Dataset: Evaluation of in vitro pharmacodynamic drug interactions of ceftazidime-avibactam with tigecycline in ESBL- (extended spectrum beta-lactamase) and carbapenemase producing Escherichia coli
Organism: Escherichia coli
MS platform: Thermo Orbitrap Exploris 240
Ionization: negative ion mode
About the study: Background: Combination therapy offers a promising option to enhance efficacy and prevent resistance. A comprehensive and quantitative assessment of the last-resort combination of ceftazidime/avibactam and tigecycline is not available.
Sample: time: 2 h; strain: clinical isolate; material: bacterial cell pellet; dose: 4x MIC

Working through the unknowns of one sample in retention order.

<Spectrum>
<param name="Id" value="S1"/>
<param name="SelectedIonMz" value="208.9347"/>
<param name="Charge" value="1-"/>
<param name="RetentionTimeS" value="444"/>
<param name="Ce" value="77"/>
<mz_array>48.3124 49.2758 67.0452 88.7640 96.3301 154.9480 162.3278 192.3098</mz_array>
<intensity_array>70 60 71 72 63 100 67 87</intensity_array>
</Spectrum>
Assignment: Tentative composition C5H3Cl2N2OS-. A better scan would help confirm this. Much of the strong signal is not assigned to this ion.

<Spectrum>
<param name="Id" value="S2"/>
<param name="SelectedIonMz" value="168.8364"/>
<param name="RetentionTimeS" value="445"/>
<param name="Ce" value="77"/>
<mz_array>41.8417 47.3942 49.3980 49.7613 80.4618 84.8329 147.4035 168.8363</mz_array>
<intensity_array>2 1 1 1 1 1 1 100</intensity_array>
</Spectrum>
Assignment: Reads as inorganic or metal-containing ion. A better scan would help confirm this.

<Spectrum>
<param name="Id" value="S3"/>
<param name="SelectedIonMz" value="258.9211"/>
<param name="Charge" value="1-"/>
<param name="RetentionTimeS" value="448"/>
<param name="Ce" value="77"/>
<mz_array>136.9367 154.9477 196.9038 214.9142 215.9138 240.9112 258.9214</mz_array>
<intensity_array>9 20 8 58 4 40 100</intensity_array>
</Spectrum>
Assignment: Reads as inorganic or metal-containing ion.

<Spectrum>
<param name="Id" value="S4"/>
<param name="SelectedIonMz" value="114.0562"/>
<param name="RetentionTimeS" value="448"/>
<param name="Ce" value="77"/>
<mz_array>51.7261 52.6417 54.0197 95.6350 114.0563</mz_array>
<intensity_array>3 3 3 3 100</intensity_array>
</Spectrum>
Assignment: Ion formula C5H8NO2-; adduct and structure open. A better scan would help confirm this.

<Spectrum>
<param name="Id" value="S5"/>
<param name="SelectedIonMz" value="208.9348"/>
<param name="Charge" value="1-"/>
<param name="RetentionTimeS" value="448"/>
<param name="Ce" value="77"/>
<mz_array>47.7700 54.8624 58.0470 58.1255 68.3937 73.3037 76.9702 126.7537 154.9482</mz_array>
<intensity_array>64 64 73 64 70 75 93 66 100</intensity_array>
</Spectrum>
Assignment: Tentative composition C5H3Cl2N2OS-. A better scan would help confirm this. Much of the strong signal is not assigned to this ion.

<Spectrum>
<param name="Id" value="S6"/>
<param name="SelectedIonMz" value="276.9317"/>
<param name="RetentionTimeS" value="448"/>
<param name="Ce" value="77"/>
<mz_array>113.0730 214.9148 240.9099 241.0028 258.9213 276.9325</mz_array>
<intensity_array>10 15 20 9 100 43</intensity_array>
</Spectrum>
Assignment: Losses from the precursor: H2O to 258.9213. No formula scored well. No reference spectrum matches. The spectrum may be mixed.

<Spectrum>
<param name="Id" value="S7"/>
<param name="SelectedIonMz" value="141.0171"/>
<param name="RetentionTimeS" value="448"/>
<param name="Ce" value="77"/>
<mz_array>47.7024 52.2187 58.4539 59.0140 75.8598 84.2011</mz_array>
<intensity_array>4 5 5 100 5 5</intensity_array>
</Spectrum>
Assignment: Likely salt cluster ion: C4H6O4Na-. A better scan would help confirm this.

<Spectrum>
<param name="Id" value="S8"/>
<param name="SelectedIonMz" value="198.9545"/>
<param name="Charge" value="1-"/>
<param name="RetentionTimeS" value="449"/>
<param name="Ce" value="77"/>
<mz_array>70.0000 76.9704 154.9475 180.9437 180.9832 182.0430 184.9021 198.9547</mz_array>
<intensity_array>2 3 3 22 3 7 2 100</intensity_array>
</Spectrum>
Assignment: Reads as inorganic or metal-containing ion.

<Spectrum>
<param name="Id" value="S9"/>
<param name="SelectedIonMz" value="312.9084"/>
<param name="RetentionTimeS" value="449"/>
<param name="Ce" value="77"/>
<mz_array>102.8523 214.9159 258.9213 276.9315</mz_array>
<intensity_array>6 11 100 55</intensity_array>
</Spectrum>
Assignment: Likely silver adduct ion: AgC8H4N3O2S-.

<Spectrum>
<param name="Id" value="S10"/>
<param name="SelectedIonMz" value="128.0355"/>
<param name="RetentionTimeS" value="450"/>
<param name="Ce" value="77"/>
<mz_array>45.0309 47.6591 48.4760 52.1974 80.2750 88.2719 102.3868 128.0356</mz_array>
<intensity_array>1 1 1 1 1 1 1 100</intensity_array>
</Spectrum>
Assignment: Ion formula C5H6NO3-; adduct and structure open. A better scan would help confirm this.

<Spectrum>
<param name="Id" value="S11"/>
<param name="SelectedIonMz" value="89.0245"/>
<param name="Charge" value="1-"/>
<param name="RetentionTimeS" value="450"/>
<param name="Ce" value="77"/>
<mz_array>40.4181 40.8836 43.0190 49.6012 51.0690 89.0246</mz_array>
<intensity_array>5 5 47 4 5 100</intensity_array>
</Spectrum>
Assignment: Ion formula C3H5O3-; adduct and structure open. A better scan would help confirm this.
Annotated peaks: 43.0190 = C2H3O-; 89.0246 = C3H5O3- precursor

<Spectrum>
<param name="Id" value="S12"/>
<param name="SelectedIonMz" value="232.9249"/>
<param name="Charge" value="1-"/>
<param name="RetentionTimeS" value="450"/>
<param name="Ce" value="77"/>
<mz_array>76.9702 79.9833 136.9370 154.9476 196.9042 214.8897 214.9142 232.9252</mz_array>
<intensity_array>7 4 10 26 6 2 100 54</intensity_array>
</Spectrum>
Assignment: Reads as inorganic or metal-containing ion.

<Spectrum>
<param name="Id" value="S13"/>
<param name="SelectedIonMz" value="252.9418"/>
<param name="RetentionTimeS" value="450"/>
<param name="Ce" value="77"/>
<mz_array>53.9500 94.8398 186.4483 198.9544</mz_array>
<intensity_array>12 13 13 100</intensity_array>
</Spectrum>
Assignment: Reads as inorganic or metal-containing ion. A better scan would help confirm this.

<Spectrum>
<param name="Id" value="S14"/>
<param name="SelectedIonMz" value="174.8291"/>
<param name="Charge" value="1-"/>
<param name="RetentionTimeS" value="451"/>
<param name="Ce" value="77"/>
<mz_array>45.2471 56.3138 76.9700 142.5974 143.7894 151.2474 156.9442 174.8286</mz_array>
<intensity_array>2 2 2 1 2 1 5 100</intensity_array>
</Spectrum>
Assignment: Reads as inorganic or metal-containing ion. A better scan would help confirm this.

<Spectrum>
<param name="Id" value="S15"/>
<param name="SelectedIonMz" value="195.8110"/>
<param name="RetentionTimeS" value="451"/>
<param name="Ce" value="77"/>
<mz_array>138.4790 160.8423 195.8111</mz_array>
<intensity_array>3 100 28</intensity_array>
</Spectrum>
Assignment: Reads as inorganic or metal-containing ion. A better scan would help confirm this.

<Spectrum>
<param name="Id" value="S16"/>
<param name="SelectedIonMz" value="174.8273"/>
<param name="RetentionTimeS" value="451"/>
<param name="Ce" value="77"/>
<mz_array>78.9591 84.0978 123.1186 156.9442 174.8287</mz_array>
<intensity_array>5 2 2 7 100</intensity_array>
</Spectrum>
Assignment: Reads as inorganic or metal-containing ion.

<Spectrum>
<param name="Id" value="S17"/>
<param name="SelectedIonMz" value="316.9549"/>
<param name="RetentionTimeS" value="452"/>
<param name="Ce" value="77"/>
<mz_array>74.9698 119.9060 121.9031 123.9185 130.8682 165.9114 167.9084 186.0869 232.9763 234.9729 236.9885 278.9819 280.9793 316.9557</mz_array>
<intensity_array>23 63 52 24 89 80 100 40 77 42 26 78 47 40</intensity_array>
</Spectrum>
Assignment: Reads as inorganic or metal-containing ion.

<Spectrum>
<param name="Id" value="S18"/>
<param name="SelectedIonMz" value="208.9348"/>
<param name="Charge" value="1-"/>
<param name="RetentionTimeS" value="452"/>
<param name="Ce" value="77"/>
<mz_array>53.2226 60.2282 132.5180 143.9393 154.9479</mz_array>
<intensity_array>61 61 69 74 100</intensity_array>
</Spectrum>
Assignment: Tentative composition C5H3Cl2N2OS-. A better scan would help confirm this. Much of the strong signal is not assigned to this ion.

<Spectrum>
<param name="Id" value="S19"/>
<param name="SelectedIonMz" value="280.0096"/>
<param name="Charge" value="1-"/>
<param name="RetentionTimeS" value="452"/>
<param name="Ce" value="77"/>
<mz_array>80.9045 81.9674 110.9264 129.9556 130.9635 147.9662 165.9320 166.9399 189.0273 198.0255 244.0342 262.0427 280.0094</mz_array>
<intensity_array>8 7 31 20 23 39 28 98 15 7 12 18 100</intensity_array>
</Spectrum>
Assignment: Reads as inorganic or metal-containing ion.

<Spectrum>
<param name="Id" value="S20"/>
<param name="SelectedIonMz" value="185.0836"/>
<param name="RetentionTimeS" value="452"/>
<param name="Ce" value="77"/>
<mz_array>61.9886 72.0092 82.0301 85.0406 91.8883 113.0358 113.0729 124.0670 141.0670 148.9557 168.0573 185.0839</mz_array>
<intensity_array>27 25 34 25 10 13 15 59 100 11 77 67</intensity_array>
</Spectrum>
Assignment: Losses from the precursor: NH3 to 168.0573. No formula scored well. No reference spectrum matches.

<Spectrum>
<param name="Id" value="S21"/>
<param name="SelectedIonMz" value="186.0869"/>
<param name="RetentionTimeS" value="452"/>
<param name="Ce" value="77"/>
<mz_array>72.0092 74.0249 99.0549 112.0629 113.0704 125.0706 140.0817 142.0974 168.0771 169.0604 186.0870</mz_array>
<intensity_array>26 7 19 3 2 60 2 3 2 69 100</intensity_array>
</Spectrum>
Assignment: Losses from the precursor: NH3 to 169.0604. No formula scored well. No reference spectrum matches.

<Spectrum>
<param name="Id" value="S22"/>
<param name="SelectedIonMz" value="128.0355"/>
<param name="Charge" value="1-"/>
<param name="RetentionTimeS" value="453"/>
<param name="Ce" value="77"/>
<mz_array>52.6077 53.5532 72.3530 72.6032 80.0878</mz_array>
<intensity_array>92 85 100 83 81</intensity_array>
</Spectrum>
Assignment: Ion formula C5H6NO3-; adduct and structure open. A better scan would help confirm this. Much of the strong signal is not assigned to this ion.

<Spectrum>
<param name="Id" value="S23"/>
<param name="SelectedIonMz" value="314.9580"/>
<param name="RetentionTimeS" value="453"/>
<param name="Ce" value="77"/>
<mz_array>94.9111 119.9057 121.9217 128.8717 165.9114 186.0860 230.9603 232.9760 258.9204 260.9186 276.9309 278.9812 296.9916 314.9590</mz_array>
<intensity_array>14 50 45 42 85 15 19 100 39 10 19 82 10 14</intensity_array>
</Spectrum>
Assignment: Reads as inorganic or metal-containing ion.

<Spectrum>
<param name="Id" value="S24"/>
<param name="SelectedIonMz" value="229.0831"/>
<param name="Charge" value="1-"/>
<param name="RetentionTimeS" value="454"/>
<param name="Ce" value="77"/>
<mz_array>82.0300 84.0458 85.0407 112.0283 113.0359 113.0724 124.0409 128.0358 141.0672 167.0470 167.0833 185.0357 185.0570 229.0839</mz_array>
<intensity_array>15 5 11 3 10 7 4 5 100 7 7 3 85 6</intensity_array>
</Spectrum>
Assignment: Likely CC(O)C(NC(=O)C1CCC(=O)N1)C(=O)O or a close isomer (C9H14N2O5, [M-H]-). Likely class: Carboxylic acids and derivatives.
Structure candidates for C9H14N2O5 [M-H]-, most likely first: CC(O)C(NC(=O)C1CCC(=O)N1)C(=O)O: 0.73; other: 0.27
Annotated peaks: 82.0300 = C4H4NO-; 84.0458 = C4H6NO-; 85.0407 = C3H5N2O-; 113.0359 = C4H5N2O2-; 113.0724 = C5H9N2O-; 124.0409 = C6H6NO2-; 128.0358 = C5H6NO3-; 141.0672 = C6H9N2O2-; 167.0470 = C7H7N2O3-; 167.0833 = C8H11N2O2-; 185.0570 = C7H9N2O4-; 229.0839 = C9H13N2O5- precursor

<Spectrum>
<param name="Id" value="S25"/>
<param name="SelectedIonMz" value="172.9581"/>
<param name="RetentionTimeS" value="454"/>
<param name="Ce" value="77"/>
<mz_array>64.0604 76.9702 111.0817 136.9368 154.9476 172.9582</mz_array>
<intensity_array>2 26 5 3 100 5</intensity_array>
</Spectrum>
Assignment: Reads as inorganic or metal-containing ion. A better scan would help confirm this. The spectrum may be mixed.

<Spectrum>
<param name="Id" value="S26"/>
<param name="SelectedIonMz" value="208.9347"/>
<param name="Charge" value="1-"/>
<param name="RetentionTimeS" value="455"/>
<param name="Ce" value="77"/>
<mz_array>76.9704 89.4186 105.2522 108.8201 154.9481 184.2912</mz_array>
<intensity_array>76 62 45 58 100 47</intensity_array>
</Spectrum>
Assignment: Tentative composition C5H3Cl2N2OS-. A better scan would help confirm this. Much of the strong signal is not assigned to this ion.

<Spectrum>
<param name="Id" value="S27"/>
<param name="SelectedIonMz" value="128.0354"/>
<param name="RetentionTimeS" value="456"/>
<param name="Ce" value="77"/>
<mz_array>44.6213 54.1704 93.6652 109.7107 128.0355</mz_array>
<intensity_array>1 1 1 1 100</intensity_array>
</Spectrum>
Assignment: Ion formula C5H6NO3-; adduct and structure open. A better scan would help confirm this.

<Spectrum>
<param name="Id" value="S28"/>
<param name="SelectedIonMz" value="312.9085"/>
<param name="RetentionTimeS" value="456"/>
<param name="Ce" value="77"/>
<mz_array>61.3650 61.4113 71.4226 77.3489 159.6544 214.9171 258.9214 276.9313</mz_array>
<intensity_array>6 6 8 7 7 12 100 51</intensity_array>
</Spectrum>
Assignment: Likely silver adduct ion: AgC8H4N3O2S-.

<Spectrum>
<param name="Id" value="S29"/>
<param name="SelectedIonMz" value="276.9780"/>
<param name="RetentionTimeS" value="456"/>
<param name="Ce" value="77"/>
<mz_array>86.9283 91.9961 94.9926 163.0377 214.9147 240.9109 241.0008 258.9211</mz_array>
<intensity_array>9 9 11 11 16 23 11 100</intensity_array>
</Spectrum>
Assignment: Reads as inorganic or metal-containing ion.
